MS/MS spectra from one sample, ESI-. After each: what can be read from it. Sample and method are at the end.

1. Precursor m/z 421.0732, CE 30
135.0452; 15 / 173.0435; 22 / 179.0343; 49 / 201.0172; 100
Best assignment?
Ion formula probably C17H18NaO11-. Another ion of the same compound would help confirm this. Retention 2.2 min.
Peak assignments: 135.0452: C8H7O2- | 173.0435: C5H10NaO5- | 179.0343: C9H7O4- | 201.0172: C9H6NaO4-

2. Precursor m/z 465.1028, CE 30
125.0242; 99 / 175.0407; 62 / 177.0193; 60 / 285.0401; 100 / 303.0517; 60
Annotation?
Tentatively Taxifolin 7-glucoside, O=C1c2c(O)cc(OC3OC(CO)C(O)C(O)C3O)cc2OC(c2ccc(O)c(O)c2)C1O or a related isomer (C21H22O12, [M-H]-). Likely class: Flavonoids. Retention 2.3 min.
Structure candidates for C21H22O12 [M-H]-, most likely first: Taxifolin 7-glucoside, O=C1c2c(O)cc(OC3OC(CO)C(O)C(O)C3O)cc2OC(c2ccc(O)c(O)c2)C1O, p=0.12 | Helicioside B, O=C1c2c(OC3OC(CO)C(O)C(O)C3O)cc(O)cc2OC(c2ccc(O)c(O)c2)C1O, p=0.03 | O=C1c2c(O)cc(OC3OC(CO)C(O)C(O)C3O)cc2OC(c2ccc(O)cc2O)C1O, p=0.03 | something else, p=0.82
Peak assignments: 125.0242: C6H5O3- | 175.0407: C10H7O3- | 177.0193: C9H5O4- | 285.0401: C15H9O6- (C6H12O6 lost) | 303.0517: C15H11O7- (C6H10O5 lost)

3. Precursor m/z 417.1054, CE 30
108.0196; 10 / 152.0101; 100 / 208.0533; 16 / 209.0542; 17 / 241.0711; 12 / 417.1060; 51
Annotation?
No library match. Tentative formulas, best first: C18H17N4O8- 0.53. Top candidate: [M-H]- of C18H18N4O8. If C18H17N4O8-: peaks explained: 241.0711 C11H13O6-, 108.0196 C4H2N3O-. Losses from the precursor: C6H8O6 to 241.0711. Retention 2.3 min.

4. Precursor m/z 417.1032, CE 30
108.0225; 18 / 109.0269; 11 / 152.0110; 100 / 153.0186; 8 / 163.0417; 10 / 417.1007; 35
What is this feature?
Tentatively O=C(O)c1cc(OC2OCC(O)C(O)C2OC2OCC(O)(CO)C2O)ccc1O or a related isomer (C17H22O12, [M-H]-). Likely class: Organooxygen compounds. Retention 2.5 min.
Structure candidates for C17H22O12 [M-H]-, most likely first: O=C(O)c1cc(OC2OCC(O)C(O)C2OC2OCC(O)(CO)C2O)ccc1O, p=0.30 | something else, p=0.70
Peak assignments: 108.0225: C6H4O2-• | 152.0110: C7H4O4-• | 153.0186: C7H5O4- | 417.1007: precursor

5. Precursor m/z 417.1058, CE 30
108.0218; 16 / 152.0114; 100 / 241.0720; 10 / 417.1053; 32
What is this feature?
Ion C17H21O12-, likely [M-H]- of C17H22O12; structure open. Retention 2.7 min.
Structure candidates for C17H22O12 [M-H]-, most likely first: O=C(O)c1cc(OC2OCC(O)C(O)C2OC2OCC(O)(CO)C2O)ccc1O, p=0.22 | something else, p=0.78
Peak assignments: 108.0218: C6H4O2-• | 152.0114: C7H4O4-• | 241.0720: C11H13O6- (C6H8O6 lost) | 417.1053: precursor

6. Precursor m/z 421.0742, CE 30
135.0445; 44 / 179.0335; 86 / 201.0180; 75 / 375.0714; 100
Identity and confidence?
Ion formula probably C17H18NaO11-. Another ion of the same compound would help confirm this. Retention 2.8 min.

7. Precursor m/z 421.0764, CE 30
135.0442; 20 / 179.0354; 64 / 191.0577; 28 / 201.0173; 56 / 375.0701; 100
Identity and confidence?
Ion formula probably C17H18NaO11-. Another ion of the same compound would help confirm this. Retention 2.8 min.
Peak assignments: 135.0442: C8H7O2- | 179.0354: C9H7O4- | 201.0173: C9H6NaO4- | 375.0701: C16H16NaO9- (CH2O2 lost)

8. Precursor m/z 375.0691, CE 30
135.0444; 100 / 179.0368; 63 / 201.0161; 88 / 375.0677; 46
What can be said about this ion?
Tentatively Chlorogenic Acid, O=C(C=Cc1ccc(O)c(O)c1)OC1CC(O)(C(=O)O)CC(O)C1O or a related isomer (C16H18O9, [M+Na-2H]-). Another ion of the same compound would help confirm this. Retention 2.9 min.
Peak assignments: 135.0444: C8H7O2- | 201.0161: C9H6NaO4- (C7H10O5 lost) | 375.0677: precursor

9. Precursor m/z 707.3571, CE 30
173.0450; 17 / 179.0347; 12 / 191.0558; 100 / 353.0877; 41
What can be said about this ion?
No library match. Tentative formulas, best first: C39H51N2O10- 0.14. The spectrum may be mixed. Retention 2.9 min.

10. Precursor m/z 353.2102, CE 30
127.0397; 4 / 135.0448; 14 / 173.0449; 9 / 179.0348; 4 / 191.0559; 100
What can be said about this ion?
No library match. Tentative formulas, best first: C16H34O6P- 0.86. Top candidate: [M-H]- of C16H35O6P. The spectrum may be mixed. Retention 2.9 min.

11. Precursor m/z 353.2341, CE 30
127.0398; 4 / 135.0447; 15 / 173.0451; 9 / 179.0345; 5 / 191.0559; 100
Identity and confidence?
Composition C20H33O5-; not identified further. Much of the strong signal is not assigned to this ion. The spectrum may be mixed. Retention 3.0 min.

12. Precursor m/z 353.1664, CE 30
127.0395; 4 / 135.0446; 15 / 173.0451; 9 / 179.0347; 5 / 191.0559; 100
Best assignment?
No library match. Tentative formulas, best first: C15H29O7S- 0.34. The spectrum may be mixed. Retention 3.0 min.

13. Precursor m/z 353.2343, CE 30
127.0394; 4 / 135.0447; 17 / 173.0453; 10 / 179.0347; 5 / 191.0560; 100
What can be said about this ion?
Composition C20H33O5-; not identified further. Much of the strong signal is not assigned to this ion. The spectrum may be mixed. Retention 3.0 min.

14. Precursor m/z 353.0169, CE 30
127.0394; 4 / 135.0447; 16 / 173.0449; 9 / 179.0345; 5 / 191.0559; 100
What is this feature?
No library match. Tentative formulas, best first: C15H13O6S2- 0.91. Top candidate: [M-H]- of C15H14O6S2. If C15H13O6S2-: fragments: 179.0345 C9H7O4-, 173.0449 C7H9O5-, 135.0447 C8H7O2-. The spectrum may be mixed. Retention 3.0 min.

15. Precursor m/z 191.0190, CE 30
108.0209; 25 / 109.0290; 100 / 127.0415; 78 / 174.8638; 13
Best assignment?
Composition C6H7O7-; not identified further. A better scan would help confirm this. The spectrum may be mixed. Retention 3.1 min.

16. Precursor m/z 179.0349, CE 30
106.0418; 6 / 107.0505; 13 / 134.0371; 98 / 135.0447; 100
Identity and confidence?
[M-H]- of C9H8O4; probably Caffeic acid, O=C(O)C=Cc1ccc(O)c(O)c1 or a near isomer. Retention 3.1 min.
Structure candidates for C9H8O4 [M-H]-, most likely first: Caffeic acid, O=C(O)C=Cc1ccc(O)c(O)c1, p=0.37 | something else, p=0.63
Peak assignments: 107.0505: C7H7O- (C2O3 lost) | 134.0371: C8H6O2-• | 135.0447: C8H7O2- (CO2 lost)

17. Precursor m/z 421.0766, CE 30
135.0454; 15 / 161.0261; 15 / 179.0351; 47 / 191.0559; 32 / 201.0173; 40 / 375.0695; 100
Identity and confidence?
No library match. Tentative formulas, best first: C13H18N4O10P- 0.34; C18H12F3N4O5- 0.12. Losses from the precursor: CH2O2 to 375.0695. Retention 3.2 min.

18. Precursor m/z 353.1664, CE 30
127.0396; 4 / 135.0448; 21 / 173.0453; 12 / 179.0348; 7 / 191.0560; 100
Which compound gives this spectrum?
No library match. Tentative formulas, best first: C15H29O7S- 0.17. The spectrum may be mixed. Retention 3.2 min.

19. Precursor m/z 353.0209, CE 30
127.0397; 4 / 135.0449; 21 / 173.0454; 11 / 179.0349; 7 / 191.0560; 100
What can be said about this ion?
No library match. Tentative formulas, best first: C11H15O9P2- 0.59. Top candidate: [M-H]- of C11H16O9P2. If C11H15O9P2-: fragment formulas: 191.0560 C7H11O6-, 179.0349 C9H7O4-, 173.0454 C7H9O5-, 135.0449 C8H7O2-, 127.0397 C6H7O3-. The spectrum may be mixed. Retention 3.3 min.

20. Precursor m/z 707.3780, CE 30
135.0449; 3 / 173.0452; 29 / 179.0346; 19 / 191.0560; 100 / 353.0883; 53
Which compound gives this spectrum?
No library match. Tentative formulas, best first: C36H55N2O12- 0.17; C41H55O10- 0.14. The spectrum may be mixed. Retention 3.3 min.

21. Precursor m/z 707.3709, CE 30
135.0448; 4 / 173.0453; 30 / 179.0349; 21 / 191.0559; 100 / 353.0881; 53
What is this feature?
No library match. Tentative formulas, best first: C43H51N2O7- 0.15. The spectrum may be mixed. Retention 3.3 min.

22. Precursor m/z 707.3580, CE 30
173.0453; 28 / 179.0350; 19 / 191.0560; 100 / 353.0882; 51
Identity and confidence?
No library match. Tentative formulas, best first: C37H56O11P- 0.67. Top candidate: [M-H]- of C37H57O11P. If C37H56O11P-: fragment formulas: 191.0560 C7H11O6-, 179.0350 C9H7O4-, 173.0453 C7H9O5-. The spectrum may be mixed. Retention 3.3 min.

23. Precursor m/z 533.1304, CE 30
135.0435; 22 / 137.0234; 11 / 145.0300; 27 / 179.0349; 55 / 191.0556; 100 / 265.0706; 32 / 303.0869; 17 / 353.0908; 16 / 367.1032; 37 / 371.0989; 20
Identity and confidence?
Ion C25H25O13-, likely [M-H]- of C25H26O13; structure open. Likely class: Organooxygen compounds. Retention 3.5 min.
Peak assignments: 137.0234: C7H5O3- | 145.0300: C9H5O2- | 179.0349: C9H7O4- | 191.0556: C7H11O6- | 265.0706: C13H13O6- | 303.0869: C16H15O6- | 367.1032: C17H19O9- (C8H6O4 lost) | 371.0989: C16H19O10- (C9H6O3 lost)

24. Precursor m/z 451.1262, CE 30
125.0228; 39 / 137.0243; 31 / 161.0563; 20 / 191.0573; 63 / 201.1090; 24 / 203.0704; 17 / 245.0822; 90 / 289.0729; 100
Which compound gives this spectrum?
Ion C21H23O11-, likely [M-H]- of C21H24O11; structure open. A better scan would help confirm this. Retention 3.5 min.
Structure candidates for C21H24O11 [M-H]-, most likely first: Catechin 7-O-glucopyranoside, OCC1OC(Oc2cc(O)c3c(c2)OC(c2ccc(O)c(O)c2)C(O)C3)C(O)C(O)C1O, p=0.10 | OCC1OC(Oc2cc(O)c3c(c2)OC(c2cc(O)cc(O)c2)C(O)C3)C(O)C(O)C1O, p=0.06 | Catechin-5-O-glucoside, OCC1OC(Oc2cc(O)cc3c2CC(O)C(c2ccc(O)c(O)c2)O3)C(O)C(O)C1O, p=0.04 | Catechin 3'-glucoside, OCC1OC(Oc2cc(C3Oc4cc(O)cc(O)c4CC3O)ccc2O)C(O)C(O)C1O, p=0.03 | something else, p=0.77
Peak assignments: 137.0243: C7H5O3- | 203.0704: C12H11O3- | 245.0822: C14H13O4- | 289.0729: C15H13O6- (C6H10O5 lost)

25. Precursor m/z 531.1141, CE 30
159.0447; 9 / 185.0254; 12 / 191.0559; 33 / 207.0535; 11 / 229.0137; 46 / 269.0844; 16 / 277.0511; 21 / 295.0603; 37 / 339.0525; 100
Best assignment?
Ion C25H23O13-, likely [M-H]- of C25H24O13; structure open. Retention 3.5 min.

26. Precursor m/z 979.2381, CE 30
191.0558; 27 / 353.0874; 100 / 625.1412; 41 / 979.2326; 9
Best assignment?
Ion formula probably C43H47O26-. Retention 3.5 min.
Peak assignments: 191.0558: C7H11O6- | 353.0874: C16H17O9- | 625.1412: C27H29O17- | 979.2326: precursor

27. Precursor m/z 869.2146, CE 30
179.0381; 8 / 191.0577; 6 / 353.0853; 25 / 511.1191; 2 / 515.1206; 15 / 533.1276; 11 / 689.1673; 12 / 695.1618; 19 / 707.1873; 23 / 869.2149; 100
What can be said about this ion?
Ion formula probably C41H41O21-. A better scan would help confirm this. Retention 3.5 min.

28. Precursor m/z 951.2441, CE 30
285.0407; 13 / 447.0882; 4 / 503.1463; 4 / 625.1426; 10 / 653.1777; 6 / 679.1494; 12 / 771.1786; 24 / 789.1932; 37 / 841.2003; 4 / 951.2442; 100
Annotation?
Ion formula probably C42H47O25-. Retention 3.7 min.
Peak assignments: 285.0407: C15H9O6- | 447.0882: C28H15O6- | 503.1463: C14H31O19- | 625.1426: C27H29O17- | 653.1777: C22H37O22- | 679.1494: C30H31O18- | 771.1786: C36H35O19- (C6H12O6 lost) | 841.2003: C36H41O23- (C6H6O2 lost) | 951.2442: precursor

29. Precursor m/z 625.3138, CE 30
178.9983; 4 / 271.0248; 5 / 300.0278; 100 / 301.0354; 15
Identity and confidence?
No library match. Tentative formulas, best first: C34H45N2O9- 0.10. The spectrum may be mixed. Retention 3.7 min.

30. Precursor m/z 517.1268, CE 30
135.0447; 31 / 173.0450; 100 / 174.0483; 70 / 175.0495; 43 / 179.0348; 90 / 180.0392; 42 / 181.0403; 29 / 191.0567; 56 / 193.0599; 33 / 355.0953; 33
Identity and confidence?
[M-H]- of C25H24O12; probably Isochlorogenic acid A, O=C(C=Cc1ccc(O)c(O)c1)OC1CC(O)(C(=O)O)CC(OC(=O)C=Cc2ccc(O)c(O)c2)C1O or a near isomer. What was isolated is the M+2 isotope of that ion. Retention 3.8 min.

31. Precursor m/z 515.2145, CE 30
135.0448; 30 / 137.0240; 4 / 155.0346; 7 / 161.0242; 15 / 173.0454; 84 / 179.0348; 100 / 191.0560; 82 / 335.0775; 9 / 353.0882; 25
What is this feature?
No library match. Tentative formulas, best first: C24H35O12- 0.93. Top candidate: [M-H]- of C24H36O12. If C24H35O12-: main product ions: 353.0882 C16H17O9-, 191.0560 C7H11O6-, 179.0348 C9H7O4-, 173.0454 C7H9O5-, 161.0242 C9H5O3-, 155.0346 C7H7O4-, 135.0448 C8H7O2-. The spectrum may be mixed. Retention 3.8 min.

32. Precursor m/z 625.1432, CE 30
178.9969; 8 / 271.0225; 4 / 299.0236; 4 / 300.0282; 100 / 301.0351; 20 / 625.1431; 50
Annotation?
[M-H]- of C27H30O17; probably Quercetin 3-O-sophoroside, O=c1c(OC2OC(CO)C(O)C(O)C2OC2OC(CO)C(O)C(O)C2O)c(-c2ccc(O)c(O)c2)oc2cc(O)cc(O)c12 or a near isomer. Likely class: Flavonoids. Retention 3.8 min.
Structure candidates for C27H30O17 [M-H]-, most likely first: Quercetin 3-O-sophoroside, O=c1c(OC2OC(CO)C(O)C(O)C2OC2OC(CO)C(O)C(O)C2O)c(-c2ccc(O)c(O)c2)oc2cc(O)cc(O)c12, p=0.11 | something else, p=0.89
Peak assignments: 300.0282: C15H8O7-• | 301.0351: C15H9O7- | 625.1431: precursor

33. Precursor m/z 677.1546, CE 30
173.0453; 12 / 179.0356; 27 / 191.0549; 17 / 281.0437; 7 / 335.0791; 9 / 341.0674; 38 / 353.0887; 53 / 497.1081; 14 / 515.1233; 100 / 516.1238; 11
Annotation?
Composition C34H29O15-; not identified further. Likely class: Organooxygen compounds. Retention 3.9 min.
Peak assignments: 173.0453: C7H9O5- | 179.0356: C9H7O4- | 191.0549: C7H11O6- | 281.0437: C16H9O5- | 341.0674: C18H13O7- | 353.0887: C16H17O9- | 497.1081: C25H21O11- (C9H8O4 lost)

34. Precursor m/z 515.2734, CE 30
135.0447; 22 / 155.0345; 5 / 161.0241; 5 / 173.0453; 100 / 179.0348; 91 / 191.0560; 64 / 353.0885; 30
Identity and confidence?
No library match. Tentative formulas, best first: C23H39N4O9- 0.18. The spectrum may be mixed. Retention 4.0 min.

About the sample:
Source: Ipomoea batatas
Mass spectrometer: Shimadzu LCMS-9030
Preparation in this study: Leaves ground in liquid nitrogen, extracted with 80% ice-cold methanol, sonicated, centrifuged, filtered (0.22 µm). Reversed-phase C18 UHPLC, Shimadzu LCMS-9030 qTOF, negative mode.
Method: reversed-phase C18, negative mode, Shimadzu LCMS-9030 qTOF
Extract: 80% methanol
Strain: Bellevue
Material: leaves
Study: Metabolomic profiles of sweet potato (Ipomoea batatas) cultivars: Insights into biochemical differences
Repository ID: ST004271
